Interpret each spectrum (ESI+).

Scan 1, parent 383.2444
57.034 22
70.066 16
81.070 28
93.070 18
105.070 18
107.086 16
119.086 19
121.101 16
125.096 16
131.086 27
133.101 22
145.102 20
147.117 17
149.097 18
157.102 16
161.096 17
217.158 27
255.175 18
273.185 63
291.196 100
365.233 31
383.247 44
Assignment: Mass differences fit H2O to 365.233. Low-mass fragments fit 157.102 C12H13+, 149.097 C10H13O+, 147.117 C11H15+, 145.102 C11H13+, 133.101 C10H13+, 131.086 C10H11+, 125.096 C8H13O+, 121.101 C9H13+, 119.086 C9H11+, 107.086 C8H11+, 105.070 C8H9+, 93.070 C7H9+, 81.070 C6H9+, 70.066 C4H8N+, 57.034 C3H5O+. No confident formula. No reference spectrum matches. RT 7.5 min.

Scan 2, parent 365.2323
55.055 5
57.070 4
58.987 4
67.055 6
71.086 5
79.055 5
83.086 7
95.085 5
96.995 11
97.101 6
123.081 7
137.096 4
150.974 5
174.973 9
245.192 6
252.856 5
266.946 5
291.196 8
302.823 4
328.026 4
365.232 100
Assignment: Ion formula probably C21H33O5+. Estimated probability 0.55. RT 10.0 min.
Peaks: m/z 55.055 C4H7+; m/z 57.070 C4H9+; m/z 67.055 C5H7+; m/z 71.086 C5H11+; m/z 79.055 C6H7+; m/z 83.086 C6H11+; m/z 95.085 C7H11+; m/z 97.101 C7H13+; m/z 123.081 C8H11O+; m/z 137.096 C9H13O+; m/z 291.196 C18H27O3+ loss of C3H6O2; m/z 365.232 C21H33O5+ precursor

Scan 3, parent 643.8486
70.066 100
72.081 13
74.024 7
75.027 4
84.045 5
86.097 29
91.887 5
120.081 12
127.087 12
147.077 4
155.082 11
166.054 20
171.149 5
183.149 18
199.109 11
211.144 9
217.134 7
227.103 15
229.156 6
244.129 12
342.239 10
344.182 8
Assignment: Low-mass fragments fit 171.149 C9H19N2O+, 155.082 C7H11N2O2+, 127.087 C6H11N2O+, 120.081 C8H10N+, 86.097 C5H12N+, 84.045 C4H6NO+, 74.024 C2H4NO2+, 72.081 C4H10N+, 70.066 C4H8N+. No confident formula. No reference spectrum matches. RT 6.9 min.

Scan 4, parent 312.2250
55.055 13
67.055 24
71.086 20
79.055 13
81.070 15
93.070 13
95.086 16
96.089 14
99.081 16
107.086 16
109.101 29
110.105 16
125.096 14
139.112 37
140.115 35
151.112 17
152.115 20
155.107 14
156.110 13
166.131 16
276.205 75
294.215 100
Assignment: Composition C18H31O4+; not identified further. The selected precursor is its M+1 isotope peak. RT 10.6 min.

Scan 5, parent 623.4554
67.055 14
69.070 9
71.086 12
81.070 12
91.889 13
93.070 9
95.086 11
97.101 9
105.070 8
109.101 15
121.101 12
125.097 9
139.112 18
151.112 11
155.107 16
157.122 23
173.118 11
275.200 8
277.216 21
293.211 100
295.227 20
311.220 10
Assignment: Low-mass fragments fit 173.118 C9H17O3+, 157.122 C9H17O2+, 155.107 C9H15O2+, 151.112 C10H15O+, 139.112 C9H15O+, 125.097 C8H13O+, 121.101 C9H13+, 109.101 C8H13+, 105.070 C8H9+, 97.101 C7H13+, 95.086 C7H11+, 93.070 C7H9+, 81.070 C6H9+, 71.086 C5H11+, 69.070 C5H9+, 67.055 C5H7+. No confident formula. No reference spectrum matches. RT 9.8 min.

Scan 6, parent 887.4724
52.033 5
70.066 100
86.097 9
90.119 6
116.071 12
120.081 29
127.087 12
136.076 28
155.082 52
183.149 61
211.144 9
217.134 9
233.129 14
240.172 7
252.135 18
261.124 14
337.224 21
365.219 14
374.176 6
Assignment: Low-mass fragments fit 155.082 C7H11N2O2+, 136.076 C8H10NO+, 127.087 C6H11N2O+, 120.081 C8H10N+, 116.071 C5H10NO2+, 86.097 C5H12N+, 70.066 C4H8N+. No confident formula. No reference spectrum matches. RT 6.8 min.

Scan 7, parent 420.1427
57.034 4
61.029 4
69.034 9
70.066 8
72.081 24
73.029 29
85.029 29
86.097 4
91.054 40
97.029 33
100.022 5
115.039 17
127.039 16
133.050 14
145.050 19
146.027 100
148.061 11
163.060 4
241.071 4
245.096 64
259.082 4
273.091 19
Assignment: Low-mass fragments fit 148.061 C5H10NO4+, 145.050 C6H9O4+, 133.050 C5H9O4+, 127.039 C6H7O3+, 115.039 C5H7O3+, 97.029 C5H5O2+, 91.054 C7H7+, 85.029 C4H5O2+, 73.029 C3H5O2+, 72.081 C4H10N+, 70.066 C4H8N+, 69.034 C4H5O+. No confident formula. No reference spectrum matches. RT 4.7 min.

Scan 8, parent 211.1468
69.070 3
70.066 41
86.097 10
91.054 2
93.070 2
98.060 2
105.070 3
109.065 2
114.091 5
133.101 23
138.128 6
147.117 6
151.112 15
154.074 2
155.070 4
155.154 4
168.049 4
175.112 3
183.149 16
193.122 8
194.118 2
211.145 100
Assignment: Likely formula C11H18N2O2 ([M+H]+, ion C11H19N2O2+). Likely class: Carboxylic acids and derivatives. Estimated probability 0.81. RT 5.3 min.
Ranked candidates for C11H18N2O2 [M+H]+: Cyclo(proline-leucine), CC(C)CC1NC(=O)C2CCCN2C1=O: 0.10; none of these: 0.90
Peaks: m/z 69.070 C5H9+ loss of C6H10N2O2; m/z 70.066 C4H8N+ loss of C7H11NO2; m/z 86.097 C5H12N+ loss of C6H7NO2; m/z 91.054 C7H7+ loss of C4H12N2O2; m/z 93.070 C7H9+ loss of C4H10N2O2; m/z 98.060 C5H8NO+ loss of C6H11NO; m/z 105.070 C8H9+ loss of C3H10N2O2; m/z 109.065 C7H9O+ loss of C4H10N2O; m/z 114.091 C6H12NO+ loss of C5H7NO; m/z 133.101 C10H13+ loss of CH6N2O2; m/z 138.128 C9H16N+ loss of C2H3NO2; m/z 151.112 C10H15O+ loss of CH4N2O; m/z 155.154 C9H19N2+ loss of C2O2; m/z 183.149 C10H19N2O+ loss of CO; m/z 194.118 C11H16NO2+ loss of NH3; m/z 211.145 C11H19N2O2+ precursor

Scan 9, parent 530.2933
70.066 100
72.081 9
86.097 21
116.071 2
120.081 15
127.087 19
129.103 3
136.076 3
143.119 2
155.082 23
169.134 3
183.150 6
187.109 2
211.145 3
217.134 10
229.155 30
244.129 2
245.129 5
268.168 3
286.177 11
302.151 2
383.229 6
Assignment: Low-mass fragments fit 155.082 C7H11N2O2+, 127.087 C6H11N2O+, 120.081 C8H10N+, 86.097 C5H12N+, 72.081 C4H10N+, 70.066 C4H8N+. No confident formula. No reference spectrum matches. RT 5.8 min.

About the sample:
Source given for the study: 818|Bacteroides thetaiotaomicron
Mass spectrometer: Q Exactive
Run details: time: 0 h; method: C18 reverse phase, positive mode, Q Exactive; treatment: Tomato extract; medium: PSB; extract: C18 SPE, methanol-water (1:1)
Project: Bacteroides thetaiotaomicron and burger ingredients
